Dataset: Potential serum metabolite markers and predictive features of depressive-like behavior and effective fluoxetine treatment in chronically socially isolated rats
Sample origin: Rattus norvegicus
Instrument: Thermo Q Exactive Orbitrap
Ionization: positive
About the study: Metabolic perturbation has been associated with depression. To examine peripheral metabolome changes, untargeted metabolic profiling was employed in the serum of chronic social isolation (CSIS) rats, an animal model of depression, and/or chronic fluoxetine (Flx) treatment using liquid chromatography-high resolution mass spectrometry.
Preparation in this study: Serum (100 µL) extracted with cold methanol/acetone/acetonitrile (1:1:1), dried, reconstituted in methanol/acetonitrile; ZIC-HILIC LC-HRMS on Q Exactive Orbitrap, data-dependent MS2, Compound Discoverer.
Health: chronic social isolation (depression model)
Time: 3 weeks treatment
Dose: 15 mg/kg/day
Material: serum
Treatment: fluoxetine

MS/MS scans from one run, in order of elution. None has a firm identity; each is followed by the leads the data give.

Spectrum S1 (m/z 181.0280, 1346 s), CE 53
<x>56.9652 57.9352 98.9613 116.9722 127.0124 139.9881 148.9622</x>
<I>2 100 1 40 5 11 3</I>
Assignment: Likely inorganic or metal-containing ion. Estimated probability 0.80. The spectrum may be mixed.

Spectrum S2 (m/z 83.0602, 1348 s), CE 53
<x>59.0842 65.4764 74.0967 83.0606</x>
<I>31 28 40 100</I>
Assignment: Composition C4H7N2+; not identified further. A better scan would help confirm this.

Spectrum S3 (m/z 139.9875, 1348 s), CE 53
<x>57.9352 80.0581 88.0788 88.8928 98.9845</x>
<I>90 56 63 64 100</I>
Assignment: Likely inorganic or metal-containing ion. Estimated probability 0.65.

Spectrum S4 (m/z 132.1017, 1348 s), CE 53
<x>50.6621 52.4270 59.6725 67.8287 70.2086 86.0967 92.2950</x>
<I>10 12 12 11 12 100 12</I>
<ann>"" "" "" "" "" "C5H12N+ loss of CH2O2" ""</ann>
Assignment: Ion C6H14NO2+, likely [M+H]+ of C6H13NO2; structure open. Class: Carboxylic acids and derivatives. A better scan would help confirm this. Estimated probability 0.71.
Candidates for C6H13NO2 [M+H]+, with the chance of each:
Isoleucine, CCC(C)C(N)C(=O)O, p=30%
Leucine, CC(C)CC(N)C(=O)O, p=10%
Norleucine, CCCCC(N)C(=O)O, p=4%
not listed, p=56%

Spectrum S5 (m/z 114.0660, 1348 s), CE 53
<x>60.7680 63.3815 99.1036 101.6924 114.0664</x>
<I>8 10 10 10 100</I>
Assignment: Best ion formula, uncertain: C4H8N3O+. A better scan would help confirm this.

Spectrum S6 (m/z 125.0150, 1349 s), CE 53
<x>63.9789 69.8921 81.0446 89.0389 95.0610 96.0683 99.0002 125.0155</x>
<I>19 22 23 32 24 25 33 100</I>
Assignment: Composition C7H6Cl+; not identified further. May be an in-source fragment.

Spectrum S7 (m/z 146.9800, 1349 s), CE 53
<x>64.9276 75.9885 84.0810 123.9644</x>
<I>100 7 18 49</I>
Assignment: Likely inorganic or metal-containing ion. Estimated probability 0.80.

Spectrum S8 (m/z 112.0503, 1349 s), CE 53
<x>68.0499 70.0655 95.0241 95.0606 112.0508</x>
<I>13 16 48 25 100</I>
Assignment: Ion C4H6N3O+, likely [M+H]+ of C4H5N3O; structure open.

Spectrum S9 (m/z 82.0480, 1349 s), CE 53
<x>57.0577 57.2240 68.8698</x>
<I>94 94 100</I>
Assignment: Composition C4H5N2+; not identified further. The selected precursor is its M+1 isotope peak.

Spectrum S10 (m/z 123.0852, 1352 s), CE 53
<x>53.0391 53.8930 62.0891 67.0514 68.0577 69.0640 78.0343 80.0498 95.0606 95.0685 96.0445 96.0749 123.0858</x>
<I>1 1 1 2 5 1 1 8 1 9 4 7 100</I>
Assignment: Neutral losses: HCN to 96.0749. No confident formula. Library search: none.

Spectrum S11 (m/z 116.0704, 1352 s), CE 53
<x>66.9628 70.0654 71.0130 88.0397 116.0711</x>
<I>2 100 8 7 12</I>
<ann>"" "C4H8N+ loss of CH2O2" "C3H3O2+ loss of C2H7N" "C3H6NO2+ loss of C2H4" "C5H10NO2+ (precursor)"</ann>
Assignment: Tentatively Proline, O=C(O)C1CCCN1 (C5H9NO2, [M+H]+). Class: Carboxylic acids and derivatives. Estimated probability 0.59.
Candidates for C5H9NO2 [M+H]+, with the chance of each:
Proline, O=C(O)C1CCCN1, p=59%
not listed, p=41%

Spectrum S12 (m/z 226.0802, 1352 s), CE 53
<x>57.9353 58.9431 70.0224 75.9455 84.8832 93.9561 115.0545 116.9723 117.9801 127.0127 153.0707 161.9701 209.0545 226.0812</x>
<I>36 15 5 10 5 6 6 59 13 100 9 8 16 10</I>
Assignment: Composition C12H15ClNO+; not identified further. The selected precursor is its M+2 isotope peak.

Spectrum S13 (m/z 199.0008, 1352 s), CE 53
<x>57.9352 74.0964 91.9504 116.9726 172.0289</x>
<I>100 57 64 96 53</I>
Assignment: Likely inorganic or metal-containing ion. Estimated probability 0.80.

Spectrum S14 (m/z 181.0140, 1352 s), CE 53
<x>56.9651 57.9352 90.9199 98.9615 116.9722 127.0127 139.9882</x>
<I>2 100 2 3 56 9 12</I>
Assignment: Likely inorganic or metal-containing ion. Estimated probability 0.80. The spectrum may be mixed.

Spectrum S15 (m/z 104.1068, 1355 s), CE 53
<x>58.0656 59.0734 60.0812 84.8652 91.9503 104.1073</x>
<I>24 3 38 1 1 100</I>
<ann>"C3H8N+ loss of C2H6O" "" "C3H10N+ loss of C2H4O" "" "" "C5H14NO+ (precursor)"</ann>
Assignment: Tentatively Choline, C[N+](C)(C)CCO (C5H14NO, [M]+). Estimated probability 0.58.
Candidates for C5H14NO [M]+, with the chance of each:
Choline, C[N+](C)(C)CCO, p=58%
not listed, p=42%

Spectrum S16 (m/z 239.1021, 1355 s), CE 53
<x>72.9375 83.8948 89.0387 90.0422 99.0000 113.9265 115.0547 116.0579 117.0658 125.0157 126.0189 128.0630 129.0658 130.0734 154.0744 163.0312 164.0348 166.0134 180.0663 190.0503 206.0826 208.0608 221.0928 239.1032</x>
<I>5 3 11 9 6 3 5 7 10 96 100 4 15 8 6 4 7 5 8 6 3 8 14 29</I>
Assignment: Composition C13H17ClNO+; not identified further. The selected precursor is its M+1 isotope peak.

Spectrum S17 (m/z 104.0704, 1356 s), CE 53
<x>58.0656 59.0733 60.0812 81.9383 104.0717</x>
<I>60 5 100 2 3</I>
<ann>"C3H8N+ loss of CH2O2" "" "C3H10N+ loss of CO2" "" "C4H10NO2+ (precursor)"</ann>
Assignment: Ion C4H10NO2+, likely [M+H]+ of C4H9NO2; structure open. Estimated probability 0.74. The spectrum may be mixed.

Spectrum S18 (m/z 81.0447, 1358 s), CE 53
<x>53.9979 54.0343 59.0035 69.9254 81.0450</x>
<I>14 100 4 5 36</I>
<ann>"" "C3H4N+ loss of HCN" "" "" "C4H5N2+ (precursor)"</ann>
Assignment: Ion C4H5N2+, likely [M+H]+ of C4H4N2; structure open. Estimated probability 0.86.
Candidates, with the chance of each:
Pyridazine, c1ccnnc1 as [M+H]+, p=23%
Pyrimidine, c1cncnc1 as [M+H]+, p=12%
Pyrazine, c1cnccn1 as [M+H]+, p=5%
1H-imidazol-5-ylmethanol, OCc1cnc[nH]1 as [M+H-H2O]+, p=4%
not listed, p=56%

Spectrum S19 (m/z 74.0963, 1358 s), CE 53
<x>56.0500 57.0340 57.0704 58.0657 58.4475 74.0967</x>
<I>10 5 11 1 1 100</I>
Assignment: Ion C4H12N+, likely [M+H]+ of C4H11N; structure open.
